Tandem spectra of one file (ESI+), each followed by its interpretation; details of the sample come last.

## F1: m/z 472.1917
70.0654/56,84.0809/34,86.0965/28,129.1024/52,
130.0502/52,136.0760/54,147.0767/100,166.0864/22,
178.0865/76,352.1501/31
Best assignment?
Small ions: 166.0864 C9H12NO2+, 147.0767 C5H11N2O3+, 136.0760 C8H10NO+, 130.0502 C5H8NO3+, 129.1024 C6H13N2O+, 86.0965 C5H12N+, 84.0809 C5H10N+, 70.0654 C4H8N+. Retention time: 29 s.

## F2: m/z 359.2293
70.0655/20 C4H8N+,72.0811/15 C4H10N+,84.0809/11 C5H10N+,86.0965/100 C5H12N+,
129.1024/9 C6H13N2O+,133.0610/17 C4H9N2O3+,148.0610/10 C5H10NO4+,185.1652/11 C10H21N2O+,
199.1809/40 C11H23N2O+,227.1754/9 C12H23N2O2+
What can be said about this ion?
[M+H]+ of C16H30N4O5; a weak lead is Ile-Leu-Asn, CCC(C)C(N)C(=O)NC(CC(C)C)C(=O)NC(CC(N)=O)C(=O)O or something close to it. Likely class: Polypeptides. (p = 0.50). Retention time: 48 s.
Candidates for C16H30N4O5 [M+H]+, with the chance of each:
  Ile-Leu-Asn, CCC(C)C(N)C(=O)NC(CC(C)C)C(=O)NC(CC(N)=O)C(=O)O (0.10)
  Leu-Leu-Asn, CC(C)CC(N)C(=O)NC(CC(C)C)C(=O)NC(CC(N)=O)C(=O)O (0.06)
  Leu-Ile-Asn, CCC(C)C(NC(=O)C(N)CC(C)C)C(=O)NC(CC(N)=O)C(=O)O (0.05)
  Ile-Ile-Asn, CCC(C)C(N)C(=O)NC(C(=O)NC(CC(N)=O)C(=O)O)C(C)CC (0.05)
  none of these (0.74)

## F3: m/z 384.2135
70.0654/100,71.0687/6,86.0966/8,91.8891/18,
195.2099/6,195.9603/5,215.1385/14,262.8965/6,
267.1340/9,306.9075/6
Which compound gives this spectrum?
Small ions: 86.0966 C5H12N+, 70.0654 C4H8N+. Retention time: 208 s.

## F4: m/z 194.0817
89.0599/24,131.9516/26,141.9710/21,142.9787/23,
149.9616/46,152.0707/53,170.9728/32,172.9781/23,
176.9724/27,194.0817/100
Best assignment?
Neutral losses: C2H2O to 152.0707. Small ions: 152.0707 C8H10NO2+. Retention time: 530 s.

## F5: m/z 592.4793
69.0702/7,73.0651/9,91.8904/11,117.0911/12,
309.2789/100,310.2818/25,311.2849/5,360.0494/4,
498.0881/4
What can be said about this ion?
Formula candidates: C32H66NO8+ (44% of fragment height). Small ions: 117.0911 C6H13O2+, 73.0651 C4H9O+, 69.0702 C5H9+. Retention time: 449 s.

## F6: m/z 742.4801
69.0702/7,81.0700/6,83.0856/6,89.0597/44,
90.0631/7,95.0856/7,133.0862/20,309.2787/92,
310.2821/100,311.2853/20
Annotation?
Small ions: 133.0862 C6H13O3+, 95.0856 C7H11+, 89.0597 C4H9O2+, 83.0856 C6H11+, 81.0700 C6H9+, 69.0702 C5H9+. Retention time: 413 s.

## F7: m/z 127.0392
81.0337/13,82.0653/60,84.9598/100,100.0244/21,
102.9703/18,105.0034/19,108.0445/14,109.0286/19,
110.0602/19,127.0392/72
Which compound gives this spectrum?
Ion formula probably C6H7O3+. Another ion of the same compound would help confirm this. Some main peaks are unassigned, so the spectrum may be mixed. Retention time: 597 s.

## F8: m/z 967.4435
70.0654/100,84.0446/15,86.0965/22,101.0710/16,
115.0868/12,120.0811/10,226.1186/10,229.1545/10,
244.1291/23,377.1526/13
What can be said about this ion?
Small ions: 120.0811 C8H10N+, 115.0868 C5H11N2O+, 101.0710 C4H9N2O+, 86.0965 C5H12N+, 84.0446 C4H6NO+, 70.0654 C4H8N+. Retention time: 192 s.

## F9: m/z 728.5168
89.0597/55 C4H9O2+,91.8898/24,109.1015/8 C8H13+,133.0863/24 C6H13O3+,
290.9846/8,323.2583/100 C20H35O3+,324.2612/16,331.2935/7,
442.8821/7,704.3976/7
Annotation?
Ion formula probably C36H74NO13+. This spectrum alone may not be enough to confirm it. (p = 0.57). Retention time: 273 s.
Candidates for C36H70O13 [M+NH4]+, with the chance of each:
  CCCCCCCCCC(=O)OCCOCCOCCOCCOCCOCCOCCOCCOCCOCCOC(=O)CCCCC (0.09)
  CCCCC(CC)C(=O)OCCOCCOCCOCCOCCOCCOCCOCCOCCOCCOC(=O)C(CC)CCCC (0.06)
  CCCCCCCC(=O)OCCOCCOCCOCCOCCOCCOCCOCCOCCOCCOC(=O)C(CC)CCCC (0.03)
  none of these (0.82)

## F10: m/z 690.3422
70.0655/100 C4H8N+,72.0811/16 C4H10N+,84.0809/13 C5H10N+,86.0966/32 C5H12N+,
87.0442/16 C4H7O2+,89.0598/77 C4H9O2+,99.0442/17 C5H7O2+,104.0529/16,
120.0810/17 C8H10N+,133.0863/47 C6H13O3+
Best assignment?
C30H49N7NaO10+; most likely C30H49N7O10 as [M+Na]+. No structure assigned. Another ion of the same compound would help confirm this. (p = 0.87). Retention time: 165 s.

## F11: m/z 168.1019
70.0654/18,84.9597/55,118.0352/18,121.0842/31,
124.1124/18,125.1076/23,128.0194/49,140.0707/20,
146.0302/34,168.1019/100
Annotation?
C9H14NO2+; most likely C9H13NO2 as [M+H]+. No structure assigned. Retention time: 559 s.

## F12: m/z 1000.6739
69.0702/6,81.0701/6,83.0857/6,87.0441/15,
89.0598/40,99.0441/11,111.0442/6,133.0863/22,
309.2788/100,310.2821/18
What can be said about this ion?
Small ions: 133.0863 C6H13O3+, 111.0442 C6H7O2+, 99.0441 C5H7O2+, 89.0598 C4H9O2+, 87.0441 C4H7O2+, 83.0857 C6H11+, 81.0701 C6H9+, 69.0702 C5H9+. Retention time: 401 s.

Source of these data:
Species: Lactobacillus acidophilus
Acquired on: Q Exactive
Preparation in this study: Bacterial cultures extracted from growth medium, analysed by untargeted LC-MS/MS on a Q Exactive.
This injection: strain: G000011985 | Lactobacillus acidophilus ATCC 832
Title: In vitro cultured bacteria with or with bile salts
